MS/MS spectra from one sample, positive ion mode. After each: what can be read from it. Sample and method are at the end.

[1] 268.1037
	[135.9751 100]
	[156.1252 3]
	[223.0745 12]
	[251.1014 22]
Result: Ion formula probably C10H14N5O4+. This scan alone may not settle the call. Much of the strong signal is not assigned to this ion. Elutes at 229 s.

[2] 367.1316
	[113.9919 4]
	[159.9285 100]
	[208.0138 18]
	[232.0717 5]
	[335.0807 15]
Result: Ion formula C17H23N2O5S+; adduct and structure open. This scan alone may not settle the call. Much of the strong signal is not assigned to this ion. Elutes at 230 s.

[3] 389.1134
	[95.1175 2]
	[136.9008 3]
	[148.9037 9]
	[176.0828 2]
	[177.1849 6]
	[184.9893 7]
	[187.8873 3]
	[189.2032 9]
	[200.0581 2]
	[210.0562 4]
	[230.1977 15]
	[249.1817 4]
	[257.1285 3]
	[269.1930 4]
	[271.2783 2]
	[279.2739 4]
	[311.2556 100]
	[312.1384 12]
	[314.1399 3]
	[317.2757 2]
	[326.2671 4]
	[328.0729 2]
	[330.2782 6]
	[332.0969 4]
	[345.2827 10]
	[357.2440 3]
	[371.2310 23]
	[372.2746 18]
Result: Ion formula C17H22N2NaO5S+; adduct and structure open. This ion alone may not settle the call. Much of the strong signal is not assigned to this ion. Elutes at 233 s.

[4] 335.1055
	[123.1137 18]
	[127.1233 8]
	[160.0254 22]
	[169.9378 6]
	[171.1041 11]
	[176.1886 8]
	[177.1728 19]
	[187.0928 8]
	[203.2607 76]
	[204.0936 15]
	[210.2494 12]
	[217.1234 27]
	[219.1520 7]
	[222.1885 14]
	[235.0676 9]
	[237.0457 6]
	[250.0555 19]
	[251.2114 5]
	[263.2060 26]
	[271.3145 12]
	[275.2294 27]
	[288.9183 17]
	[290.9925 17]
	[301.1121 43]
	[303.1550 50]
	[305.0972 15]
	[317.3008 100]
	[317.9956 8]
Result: Ion formula C16H19N2O4S+; adduct and structure open. This scan alone may not settle the call. Much of the strong signal is not assigned to this ion. Elutes at 235 s.

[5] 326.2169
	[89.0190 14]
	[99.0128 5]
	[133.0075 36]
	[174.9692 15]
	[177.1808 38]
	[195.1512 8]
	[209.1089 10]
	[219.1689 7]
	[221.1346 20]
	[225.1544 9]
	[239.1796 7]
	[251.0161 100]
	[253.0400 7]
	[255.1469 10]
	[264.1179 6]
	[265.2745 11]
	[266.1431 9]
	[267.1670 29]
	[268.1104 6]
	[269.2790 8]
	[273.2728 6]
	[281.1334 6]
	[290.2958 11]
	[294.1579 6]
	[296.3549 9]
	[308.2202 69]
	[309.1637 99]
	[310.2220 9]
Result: Ion formula C14H32NO7+; adduct and structure open. This scan alone may not settle the call. Much of the strong signal is not assigned to this ion. Elutes at 242 s.

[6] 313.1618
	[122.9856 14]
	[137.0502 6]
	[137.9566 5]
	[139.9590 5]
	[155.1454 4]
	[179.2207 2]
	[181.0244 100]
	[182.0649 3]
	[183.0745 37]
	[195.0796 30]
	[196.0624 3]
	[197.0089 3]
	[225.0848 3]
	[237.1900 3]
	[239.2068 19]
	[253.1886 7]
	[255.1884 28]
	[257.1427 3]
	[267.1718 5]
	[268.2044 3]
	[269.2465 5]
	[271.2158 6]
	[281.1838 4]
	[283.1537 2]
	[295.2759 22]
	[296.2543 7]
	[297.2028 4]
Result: Ion formula probably C14H26NaO6+. This scan alone may not settle the call. Much of the strong signal is not assigned to this ion. Elutes at 243 s.

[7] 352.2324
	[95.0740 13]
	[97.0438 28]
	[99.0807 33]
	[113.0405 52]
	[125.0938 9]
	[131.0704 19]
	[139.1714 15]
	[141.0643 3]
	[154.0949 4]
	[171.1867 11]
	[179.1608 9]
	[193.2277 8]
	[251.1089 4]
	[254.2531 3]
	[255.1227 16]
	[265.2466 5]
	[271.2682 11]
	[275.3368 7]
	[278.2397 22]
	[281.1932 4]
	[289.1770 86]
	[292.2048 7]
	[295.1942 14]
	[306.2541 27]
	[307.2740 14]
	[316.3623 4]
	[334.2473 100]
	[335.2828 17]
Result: Low-mass fragments fit 131.0704 C6H11O3+, 99.0807 C6H11O+. No confident formula. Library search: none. Elutes at 247 s.

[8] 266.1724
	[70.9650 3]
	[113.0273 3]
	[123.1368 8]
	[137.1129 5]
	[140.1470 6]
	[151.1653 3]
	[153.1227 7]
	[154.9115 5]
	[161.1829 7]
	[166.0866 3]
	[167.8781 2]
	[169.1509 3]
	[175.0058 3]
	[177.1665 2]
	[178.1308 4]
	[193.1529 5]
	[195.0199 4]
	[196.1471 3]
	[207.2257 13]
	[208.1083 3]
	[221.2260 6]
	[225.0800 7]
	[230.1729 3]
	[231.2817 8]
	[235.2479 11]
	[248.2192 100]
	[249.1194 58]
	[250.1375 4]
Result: Ion formula probably C13H25NNaO3+. This ion alone may not settle the call. Elutes at 250 s.

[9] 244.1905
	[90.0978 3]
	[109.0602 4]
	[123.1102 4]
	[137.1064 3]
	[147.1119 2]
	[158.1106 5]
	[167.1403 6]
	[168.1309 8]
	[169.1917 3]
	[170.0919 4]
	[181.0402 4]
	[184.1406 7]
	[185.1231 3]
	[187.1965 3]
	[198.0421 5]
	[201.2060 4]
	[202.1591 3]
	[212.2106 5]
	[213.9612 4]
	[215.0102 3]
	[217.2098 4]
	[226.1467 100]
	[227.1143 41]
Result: Ion formula probably C13H26NO3+. This scan alone may not settle the call. Much of the strong signal is not assigned to this ion. Elutes at 252 s.

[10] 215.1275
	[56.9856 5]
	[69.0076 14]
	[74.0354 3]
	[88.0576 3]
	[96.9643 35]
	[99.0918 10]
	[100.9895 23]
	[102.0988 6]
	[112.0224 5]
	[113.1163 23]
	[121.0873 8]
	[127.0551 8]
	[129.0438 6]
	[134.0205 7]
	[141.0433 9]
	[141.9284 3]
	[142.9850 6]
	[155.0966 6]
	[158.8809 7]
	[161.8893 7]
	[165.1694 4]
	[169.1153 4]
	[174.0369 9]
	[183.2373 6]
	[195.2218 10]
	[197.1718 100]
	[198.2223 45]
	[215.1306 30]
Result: Low-mass fragments fit 129.0438 C8H5N2+, 99.0918 C5H11N2+. No confident formula. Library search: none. Elutes at 254 s.

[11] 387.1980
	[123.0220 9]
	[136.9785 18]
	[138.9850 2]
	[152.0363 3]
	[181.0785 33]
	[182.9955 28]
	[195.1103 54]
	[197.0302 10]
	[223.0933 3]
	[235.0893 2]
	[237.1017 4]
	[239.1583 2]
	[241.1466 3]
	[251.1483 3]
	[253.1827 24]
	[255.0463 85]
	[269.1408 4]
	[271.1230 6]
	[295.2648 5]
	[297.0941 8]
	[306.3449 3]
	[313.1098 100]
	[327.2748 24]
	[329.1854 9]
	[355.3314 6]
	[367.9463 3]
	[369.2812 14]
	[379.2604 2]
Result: Ion formula probably C17H32NaO8+. This scan alone may not settle the call. Much of the strong signal is not assigned to this ion. Elutes at 256 s.

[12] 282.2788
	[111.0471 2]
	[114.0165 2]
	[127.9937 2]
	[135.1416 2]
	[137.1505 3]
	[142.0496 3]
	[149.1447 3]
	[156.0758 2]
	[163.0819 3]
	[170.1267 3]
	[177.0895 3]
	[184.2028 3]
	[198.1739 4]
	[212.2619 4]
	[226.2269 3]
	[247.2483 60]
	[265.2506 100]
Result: Ion formula probably C18H36NO+. Elutes at 266 s.

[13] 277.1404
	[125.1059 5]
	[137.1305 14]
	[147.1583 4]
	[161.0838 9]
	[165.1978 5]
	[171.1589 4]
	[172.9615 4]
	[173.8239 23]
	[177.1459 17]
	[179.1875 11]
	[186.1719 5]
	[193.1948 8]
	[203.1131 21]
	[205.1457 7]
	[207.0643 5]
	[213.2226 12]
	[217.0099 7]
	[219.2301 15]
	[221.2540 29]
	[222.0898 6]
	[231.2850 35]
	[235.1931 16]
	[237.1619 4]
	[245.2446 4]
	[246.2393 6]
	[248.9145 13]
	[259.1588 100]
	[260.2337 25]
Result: Ion formula probably C14H22NaO4+. This scan alone may not settle the call. Much of the strong signal is not assigned to this ion. Elutes at 270 s.

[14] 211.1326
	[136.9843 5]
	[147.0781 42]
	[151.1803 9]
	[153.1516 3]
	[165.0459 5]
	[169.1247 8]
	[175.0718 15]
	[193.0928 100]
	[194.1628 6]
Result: Ion formula C12H19O3+; adduct and structure open. This scan alone may not settle the call. Much of the strong signal is not assigned to this ion. Elutes at 272 s.

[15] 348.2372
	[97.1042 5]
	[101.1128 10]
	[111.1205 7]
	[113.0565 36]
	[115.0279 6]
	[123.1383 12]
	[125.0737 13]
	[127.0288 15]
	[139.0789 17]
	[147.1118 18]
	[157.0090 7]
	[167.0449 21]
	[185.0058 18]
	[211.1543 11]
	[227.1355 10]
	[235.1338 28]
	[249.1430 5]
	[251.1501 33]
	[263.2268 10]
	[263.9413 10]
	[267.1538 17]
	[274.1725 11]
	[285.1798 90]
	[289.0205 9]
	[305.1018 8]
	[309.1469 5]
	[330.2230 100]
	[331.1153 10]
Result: Ion formula probably C17H34NO6+. This scan alone may not settle the call. Much of the strong signal is not assigned to this ion. Elutes at 275 s.

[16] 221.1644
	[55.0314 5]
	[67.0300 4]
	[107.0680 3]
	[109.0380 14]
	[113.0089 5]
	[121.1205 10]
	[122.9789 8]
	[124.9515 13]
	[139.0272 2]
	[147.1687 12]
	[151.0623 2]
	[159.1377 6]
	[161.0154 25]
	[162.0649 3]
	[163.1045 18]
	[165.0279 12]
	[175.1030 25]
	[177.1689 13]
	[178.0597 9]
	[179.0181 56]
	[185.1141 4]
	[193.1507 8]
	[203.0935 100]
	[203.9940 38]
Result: Ion formula probably C13H21N2O+. This scan alone may not settle the call. Much of the strong signal is not assigned to this ion. Elutes at 276 s.

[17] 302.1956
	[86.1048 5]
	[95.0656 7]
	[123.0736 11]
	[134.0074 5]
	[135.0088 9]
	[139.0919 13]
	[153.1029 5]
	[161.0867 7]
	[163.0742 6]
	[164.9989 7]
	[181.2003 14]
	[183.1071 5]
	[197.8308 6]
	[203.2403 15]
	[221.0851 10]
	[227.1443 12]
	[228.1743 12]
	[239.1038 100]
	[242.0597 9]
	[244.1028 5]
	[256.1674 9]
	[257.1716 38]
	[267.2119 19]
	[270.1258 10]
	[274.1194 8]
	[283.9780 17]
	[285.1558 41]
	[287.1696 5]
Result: Ion formula probably C15H28NO5+. This scan alone may not settle the call. Much of the strong signal is not assigned to this ion. Elutes at 278 s.

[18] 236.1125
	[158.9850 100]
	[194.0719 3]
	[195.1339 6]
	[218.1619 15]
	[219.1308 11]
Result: Ion formula probably C9H18NO6+. This scan alone may not settle the call. Much of the strong signal is not assigned to this ion. Elutes at 284 s.

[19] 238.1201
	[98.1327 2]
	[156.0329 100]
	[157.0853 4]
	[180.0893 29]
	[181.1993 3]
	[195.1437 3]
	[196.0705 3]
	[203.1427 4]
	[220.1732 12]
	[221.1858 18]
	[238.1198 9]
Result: Ion formula probably C11H21KNO2+. This ion alone may not settle the call. Elutes at 293 s.
Peaks:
156.0329 C9H9K+•
238.1198 C11H21KNO2+ (precursor)

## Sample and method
Species: Homo sapiens
Acquired on: LTQ Orbitrap Velos
Treatment: icMERS-CoV infection
Material: Calu-3 2B4 cells
Method: lipidomics, positive mode
Time: 7 hours
Dataset: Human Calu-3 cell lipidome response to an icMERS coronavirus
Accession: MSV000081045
